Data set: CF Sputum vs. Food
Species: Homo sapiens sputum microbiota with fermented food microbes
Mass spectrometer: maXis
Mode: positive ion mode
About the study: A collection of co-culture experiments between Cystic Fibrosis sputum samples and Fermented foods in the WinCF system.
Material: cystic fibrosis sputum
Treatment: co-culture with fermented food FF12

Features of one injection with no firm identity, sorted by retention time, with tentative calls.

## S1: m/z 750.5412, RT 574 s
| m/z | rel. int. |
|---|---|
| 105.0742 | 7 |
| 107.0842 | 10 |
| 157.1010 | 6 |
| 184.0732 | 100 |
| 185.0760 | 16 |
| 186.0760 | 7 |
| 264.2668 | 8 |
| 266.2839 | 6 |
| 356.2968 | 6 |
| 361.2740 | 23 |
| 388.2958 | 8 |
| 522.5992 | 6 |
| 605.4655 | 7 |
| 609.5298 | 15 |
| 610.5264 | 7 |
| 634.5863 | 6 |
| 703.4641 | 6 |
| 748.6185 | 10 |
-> Best ion formula, uncertain: C43H77NO7P+. Likely class: Glycerophospholipids.
Peak formulas, by exact mass: 361.2740 C23H37O3+ | 356.2968 C24H38NO+ | 266.2839 C18H36N+ | 157.1010 C12H13+

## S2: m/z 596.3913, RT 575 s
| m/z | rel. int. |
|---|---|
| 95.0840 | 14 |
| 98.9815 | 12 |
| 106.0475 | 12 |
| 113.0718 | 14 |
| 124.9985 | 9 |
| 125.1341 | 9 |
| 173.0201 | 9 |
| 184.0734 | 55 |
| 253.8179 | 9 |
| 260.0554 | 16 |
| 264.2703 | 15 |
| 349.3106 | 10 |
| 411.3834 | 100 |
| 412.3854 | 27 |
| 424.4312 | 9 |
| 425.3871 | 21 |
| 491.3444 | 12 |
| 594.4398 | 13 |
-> Best ion formula, uncertain: C29H59NO9P+. Likely class: Glycerophospholipids.
Peak formulas, by exact mass: 411.3834 C26H51O3+ (loss of C3H8NO6P) | 349.3106 C23H41O2+ | 264.2703 C18H34N+

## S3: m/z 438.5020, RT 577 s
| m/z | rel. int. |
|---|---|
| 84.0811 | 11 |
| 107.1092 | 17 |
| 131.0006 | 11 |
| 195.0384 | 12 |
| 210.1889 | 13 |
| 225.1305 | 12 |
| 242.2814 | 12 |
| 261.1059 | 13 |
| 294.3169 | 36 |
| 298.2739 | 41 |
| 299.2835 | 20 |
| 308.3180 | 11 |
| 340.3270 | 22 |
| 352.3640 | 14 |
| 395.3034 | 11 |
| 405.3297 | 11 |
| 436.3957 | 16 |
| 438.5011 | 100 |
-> Small ions: 84.0811 C5H10N+. Often a marker: 84.0811 (lysine or pipecolate immonium); isomers are possible.

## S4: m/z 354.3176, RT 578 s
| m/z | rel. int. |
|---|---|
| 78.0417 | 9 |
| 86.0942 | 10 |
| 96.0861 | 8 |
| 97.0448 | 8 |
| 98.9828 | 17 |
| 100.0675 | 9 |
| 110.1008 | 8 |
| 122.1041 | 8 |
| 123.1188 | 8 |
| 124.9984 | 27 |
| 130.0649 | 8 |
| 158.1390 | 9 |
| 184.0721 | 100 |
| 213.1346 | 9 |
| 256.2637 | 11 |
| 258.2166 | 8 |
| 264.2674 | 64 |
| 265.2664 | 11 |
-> Small ions: 130.0649 C9H8N+.

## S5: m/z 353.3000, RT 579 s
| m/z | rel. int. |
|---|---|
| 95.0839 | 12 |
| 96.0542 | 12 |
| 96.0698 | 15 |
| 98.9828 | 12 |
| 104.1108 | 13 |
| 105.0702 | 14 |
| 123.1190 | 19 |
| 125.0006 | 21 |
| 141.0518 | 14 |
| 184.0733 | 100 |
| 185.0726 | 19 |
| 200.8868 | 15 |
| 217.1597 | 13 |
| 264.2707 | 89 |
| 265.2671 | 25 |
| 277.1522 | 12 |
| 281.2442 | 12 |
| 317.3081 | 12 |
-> Small ions: 105.0702 C8H9+.

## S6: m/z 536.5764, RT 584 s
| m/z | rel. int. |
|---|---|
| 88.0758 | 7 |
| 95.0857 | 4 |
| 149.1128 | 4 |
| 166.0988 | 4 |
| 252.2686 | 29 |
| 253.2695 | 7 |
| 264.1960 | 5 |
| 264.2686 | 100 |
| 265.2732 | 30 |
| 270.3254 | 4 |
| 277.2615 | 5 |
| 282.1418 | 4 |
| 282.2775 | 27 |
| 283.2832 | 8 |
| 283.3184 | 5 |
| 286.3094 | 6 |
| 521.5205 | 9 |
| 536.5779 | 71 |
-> Small ions: 88.0758 C4H10NO+. Formula candidates: C36H74NO+ 0.22.

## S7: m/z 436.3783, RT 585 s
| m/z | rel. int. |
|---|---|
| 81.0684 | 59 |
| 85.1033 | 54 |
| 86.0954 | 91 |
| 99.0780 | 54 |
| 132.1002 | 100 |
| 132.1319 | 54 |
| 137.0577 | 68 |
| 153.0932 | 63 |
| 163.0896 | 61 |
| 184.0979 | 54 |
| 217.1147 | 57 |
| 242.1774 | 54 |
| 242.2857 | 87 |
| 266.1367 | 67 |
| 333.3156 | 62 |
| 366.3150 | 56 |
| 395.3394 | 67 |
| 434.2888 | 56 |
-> Best ion formula, uncertain: C27H50NO3+. Much of the strong signal is not assigned to this ion.

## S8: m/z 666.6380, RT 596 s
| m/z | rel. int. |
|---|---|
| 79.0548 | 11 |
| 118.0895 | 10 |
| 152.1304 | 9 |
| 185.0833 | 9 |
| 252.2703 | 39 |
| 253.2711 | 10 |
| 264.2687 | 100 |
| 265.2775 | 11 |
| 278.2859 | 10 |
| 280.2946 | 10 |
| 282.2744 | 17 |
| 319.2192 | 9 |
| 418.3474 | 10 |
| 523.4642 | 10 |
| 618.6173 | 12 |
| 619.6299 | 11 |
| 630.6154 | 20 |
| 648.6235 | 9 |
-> Likely formula C42H83NO4 ([M+H]+, ion C42H84NO4+). Likely class: Sphingolipids.
Peak formulas, by exact mass: 618.6173 C41H80NO2+ (loss of CH4O2) | 278.2859 C19H36N+ | 264.2687 C18H34N+ | 252.2703 C17H34N+ | 79.0548 C6H7+

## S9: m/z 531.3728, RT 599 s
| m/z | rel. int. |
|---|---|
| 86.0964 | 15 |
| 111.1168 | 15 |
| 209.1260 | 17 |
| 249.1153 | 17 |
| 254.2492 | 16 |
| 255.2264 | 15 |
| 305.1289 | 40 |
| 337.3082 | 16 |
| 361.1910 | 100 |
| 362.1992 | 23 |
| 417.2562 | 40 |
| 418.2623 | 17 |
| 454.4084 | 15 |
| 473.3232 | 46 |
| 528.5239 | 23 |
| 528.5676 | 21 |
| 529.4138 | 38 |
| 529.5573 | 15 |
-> Small ions: 111.1168 C8H15+, 86.0964 C5H12N+.

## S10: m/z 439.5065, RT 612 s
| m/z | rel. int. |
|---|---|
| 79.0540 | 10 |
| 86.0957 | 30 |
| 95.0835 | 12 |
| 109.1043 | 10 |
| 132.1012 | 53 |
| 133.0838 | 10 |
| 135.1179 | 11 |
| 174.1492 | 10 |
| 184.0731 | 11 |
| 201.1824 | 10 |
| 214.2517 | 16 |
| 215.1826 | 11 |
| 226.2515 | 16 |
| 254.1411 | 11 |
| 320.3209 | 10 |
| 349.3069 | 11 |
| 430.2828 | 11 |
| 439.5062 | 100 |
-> Small ions: 174.1492 C9H20NO2+, 135.1179 C10H15+, 86.0957 C5H12N+, 79.0540 C6H7+.

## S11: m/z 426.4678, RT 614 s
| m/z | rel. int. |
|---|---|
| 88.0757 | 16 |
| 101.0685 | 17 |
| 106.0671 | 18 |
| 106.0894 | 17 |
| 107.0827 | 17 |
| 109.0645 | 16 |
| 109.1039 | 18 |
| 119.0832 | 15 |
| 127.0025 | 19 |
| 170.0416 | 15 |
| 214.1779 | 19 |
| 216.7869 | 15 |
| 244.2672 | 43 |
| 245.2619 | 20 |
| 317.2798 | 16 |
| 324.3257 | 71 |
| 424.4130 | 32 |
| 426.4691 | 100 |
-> Small ions: 127.0025 C5H3O4+, 88.0757 C4H10NO+.

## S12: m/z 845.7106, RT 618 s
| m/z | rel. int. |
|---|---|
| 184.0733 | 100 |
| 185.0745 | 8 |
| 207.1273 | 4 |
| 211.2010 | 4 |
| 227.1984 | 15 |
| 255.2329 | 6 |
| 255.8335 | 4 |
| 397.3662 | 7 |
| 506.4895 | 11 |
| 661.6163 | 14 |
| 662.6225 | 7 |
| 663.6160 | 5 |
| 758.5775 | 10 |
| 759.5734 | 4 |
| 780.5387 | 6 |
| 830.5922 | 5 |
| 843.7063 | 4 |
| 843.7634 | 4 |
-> Best ion formula, uncertain: C48H98N2O7P+. Likely class: Glycerophospholipids.
Peak formulas, by exact mass: 663.6160 C38H84N2O4P+ (loss of C10H14O3) | 397.3662 C25H49O3+ | 255.2329 C16H31O2+

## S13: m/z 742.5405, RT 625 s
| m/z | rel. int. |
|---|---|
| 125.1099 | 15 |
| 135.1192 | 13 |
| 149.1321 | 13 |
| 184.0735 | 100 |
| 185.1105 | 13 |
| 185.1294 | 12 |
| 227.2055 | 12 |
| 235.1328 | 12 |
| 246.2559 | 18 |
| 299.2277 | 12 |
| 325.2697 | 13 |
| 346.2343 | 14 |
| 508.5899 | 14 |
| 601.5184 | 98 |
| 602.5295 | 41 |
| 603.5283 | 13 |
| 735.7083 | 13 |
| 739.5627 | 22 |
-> Ion formula C41H77NO8P+; adduct and structure open.

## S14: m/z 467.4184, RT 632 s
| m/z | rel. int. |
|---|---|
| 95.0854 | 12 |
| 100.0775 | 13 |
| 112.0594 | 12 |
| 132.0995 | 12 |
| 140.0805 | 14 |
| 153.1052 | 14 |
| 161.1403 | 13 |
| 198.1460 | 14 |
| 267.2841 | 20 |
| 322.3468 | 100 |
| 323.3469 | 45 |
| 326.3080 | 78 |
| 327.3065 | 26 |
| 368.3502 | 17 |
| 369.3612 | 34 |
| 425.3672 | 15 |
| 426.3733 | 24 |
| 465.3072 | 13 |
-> Small ions: 161.1403 C6H17N4O+, 95.0854 C7H11+.

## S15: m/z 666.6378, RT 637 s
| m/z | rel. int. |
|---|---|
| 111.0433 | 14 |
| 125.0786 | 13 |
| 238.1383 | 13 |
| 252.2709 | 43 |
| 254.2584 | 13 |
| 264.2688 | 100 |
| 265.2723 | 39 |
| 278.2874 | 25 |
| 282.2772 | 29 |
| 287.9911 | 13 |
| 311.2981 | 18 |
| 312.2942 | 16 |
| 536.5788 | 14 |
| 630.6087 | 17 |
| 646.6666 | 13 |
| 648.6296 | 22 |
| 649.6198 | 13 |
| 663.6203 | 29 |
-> Probably Cer 42:1;O3, C42H83NO4, as [M+H]+.

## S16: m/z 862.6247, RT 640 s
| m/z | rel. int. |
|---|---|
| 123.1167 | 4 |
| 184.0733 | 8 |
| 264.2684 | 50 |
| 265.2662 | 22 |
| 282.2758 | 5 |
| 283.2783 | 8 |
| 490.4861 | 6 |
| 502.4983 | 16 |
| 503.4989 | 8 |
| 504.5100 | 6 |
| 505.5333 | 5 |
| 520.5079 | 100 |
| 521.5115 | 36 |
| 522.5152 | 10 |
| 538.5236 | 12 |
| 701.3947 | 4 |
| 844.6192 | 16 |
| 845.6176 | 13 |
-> Tentatively the lipid Hex2Cer 34:1;O2 (C46H87NO13, [M+H]+).
Peak formulas, by exact mass: 844.6192 C46H86NO12+ (loss of H2O) | 520.5079 C34H66NO2+ | 505.5333 C35H69O+ | 502.4983 C34H64NO+ | 264.2684 C18H34N+ | 123.1167 C9H15+

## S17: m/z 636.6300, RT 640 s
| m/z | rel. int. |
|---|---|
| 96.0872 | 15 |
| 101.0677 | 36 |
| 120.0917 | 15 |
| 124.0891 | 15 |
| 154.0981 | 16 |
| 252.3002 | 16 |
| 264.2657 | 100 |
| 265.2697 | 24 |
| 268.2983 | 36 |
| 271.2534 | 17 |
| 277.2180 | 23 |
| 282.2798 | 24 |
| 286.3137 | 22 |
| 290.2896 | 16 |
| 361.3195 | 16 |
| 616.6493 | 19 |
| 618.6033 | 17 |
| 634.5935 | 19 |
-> Best ion formula, uncertain: C41H82NO3+. Much of the strong signal is not assigned to this ion.

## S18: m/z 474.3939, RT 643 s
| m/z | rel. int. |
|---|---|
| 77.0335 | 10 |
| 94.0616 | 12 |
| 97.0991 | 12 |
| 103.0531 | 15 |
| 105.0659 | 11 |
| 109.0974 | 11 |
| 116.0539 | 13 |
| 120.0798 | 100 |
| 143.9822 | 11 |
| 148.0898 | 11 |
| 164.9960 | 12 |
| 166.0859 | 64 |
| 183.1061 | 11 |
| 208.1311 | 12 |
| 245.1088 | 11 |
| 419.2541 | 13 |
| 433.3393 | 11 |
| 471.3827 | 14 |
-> Ion formula C30H52NO3+; adduct and structure open.

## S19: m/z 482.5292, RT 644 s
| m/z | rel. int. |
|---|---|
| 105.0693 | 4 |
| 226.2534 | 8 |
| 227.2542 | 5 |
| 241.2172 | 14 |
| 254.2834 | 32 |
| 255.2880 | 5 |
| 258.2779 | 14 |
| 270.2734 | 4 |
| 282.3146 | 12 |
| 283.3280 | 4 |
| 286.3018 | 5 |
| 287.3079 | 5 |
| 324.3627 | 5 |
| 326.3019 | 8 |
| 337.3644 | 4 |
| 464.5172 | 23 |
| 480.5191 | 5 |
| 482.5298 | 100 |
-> Small ions: 105.0693 C8H9+.

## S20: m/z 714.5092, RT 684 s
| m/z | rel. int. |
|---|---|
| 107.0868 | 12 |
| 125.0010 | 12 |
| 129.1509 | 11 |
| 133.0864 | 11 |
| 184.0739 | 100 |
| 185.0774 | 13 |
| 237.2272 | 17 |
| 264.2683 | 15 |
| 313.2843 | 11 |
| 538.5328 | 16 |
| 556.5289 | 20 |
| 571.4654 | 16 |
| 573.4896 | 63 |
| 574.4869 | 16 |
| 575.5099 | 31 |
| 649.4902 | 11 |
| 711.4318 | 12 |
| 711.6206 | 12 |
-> Best ion formula, uncertain: C39H73NO8P+. Likely class: Glycerophospholipids.
Peak formulas, by exact mass: 573.4896 C37H65O4+ (loss of C2H8NO4P) | 556.5289 C34H70NO4+ (loss of C5H3O4P) | 264.2683 C18H34N+ | 125.0010 C2H6O4P+

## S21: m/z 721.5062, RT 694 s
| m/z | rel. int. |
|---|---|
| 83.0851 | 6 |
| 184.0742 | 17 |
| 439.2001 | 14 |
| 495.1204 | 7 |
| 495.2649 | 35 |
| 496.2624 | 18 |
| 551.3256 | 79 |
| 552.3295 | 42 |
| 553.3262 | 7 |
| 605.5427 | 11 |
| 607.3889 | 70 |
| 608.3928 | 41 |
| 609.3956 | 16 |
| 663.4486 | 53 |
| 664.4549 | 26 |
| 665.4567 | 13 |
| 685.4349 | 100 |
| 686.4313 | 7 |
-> Best ion formula, uncertain: C44H70N2O4P+. Another ion of the same compound would help confirm this.

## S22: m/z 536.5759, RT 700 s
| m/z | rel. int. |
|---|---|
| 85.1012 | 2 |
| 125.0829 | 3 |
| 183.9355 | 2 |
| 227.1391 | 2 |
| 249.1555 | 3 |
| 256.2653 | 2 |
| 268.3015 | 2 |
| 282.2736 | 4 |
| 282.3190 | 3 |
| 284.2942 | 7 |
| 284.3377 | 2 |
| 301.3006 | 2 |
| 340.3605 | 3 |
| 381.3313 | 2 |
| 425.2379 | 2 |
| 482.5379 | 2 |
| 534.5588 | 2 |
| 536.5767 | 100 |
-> Best ion formula, uncertain: C36H74NO+.

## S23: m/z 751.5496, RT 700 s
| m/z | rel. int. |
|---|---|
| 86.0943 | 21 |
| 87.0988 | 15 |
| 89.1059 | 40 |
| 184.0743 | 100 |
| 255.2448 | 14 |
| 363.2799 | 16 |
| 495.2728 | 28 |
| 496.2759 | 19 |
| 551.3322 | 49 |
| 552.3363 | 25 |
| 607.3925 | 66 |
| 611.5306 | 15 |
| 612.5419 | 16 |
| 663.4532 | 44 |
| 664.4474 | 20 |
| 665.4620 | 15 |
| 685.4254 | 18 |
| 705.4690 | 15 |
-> No annotation.

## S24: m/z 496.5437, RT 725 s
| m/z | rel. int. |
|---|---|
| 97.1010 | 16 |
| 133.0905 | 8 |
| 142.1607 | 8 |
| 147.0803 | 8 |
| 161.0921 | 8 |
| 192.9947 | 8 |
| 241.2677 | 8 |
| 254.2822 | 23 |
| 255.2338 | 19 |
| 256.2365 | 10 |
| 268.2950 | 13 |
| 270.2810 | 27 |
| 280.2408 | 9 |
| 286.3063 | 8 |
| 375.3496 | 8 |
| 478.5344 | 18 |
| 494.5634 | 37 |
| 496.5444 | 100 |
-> Mass differences fit H2O to 478.5344. Small ions: 161.0921 C6H13N2O3+, 97.1010 C7H13+.

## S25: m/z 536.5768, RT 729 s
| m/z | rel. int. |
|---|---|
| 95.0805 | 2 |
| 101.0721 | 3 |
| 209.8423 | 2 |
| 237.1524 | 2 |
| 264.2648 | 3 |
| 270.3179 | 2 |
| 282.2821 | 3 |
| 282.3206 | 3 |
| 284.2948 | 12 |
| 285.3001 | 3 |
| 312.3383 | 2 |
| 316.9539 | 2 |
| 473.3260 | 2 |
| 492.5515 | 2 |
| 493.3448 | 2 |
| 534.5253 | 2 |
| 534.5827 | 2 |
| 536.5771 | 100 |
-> Best ion formula, uncertain: C36H74NO+.
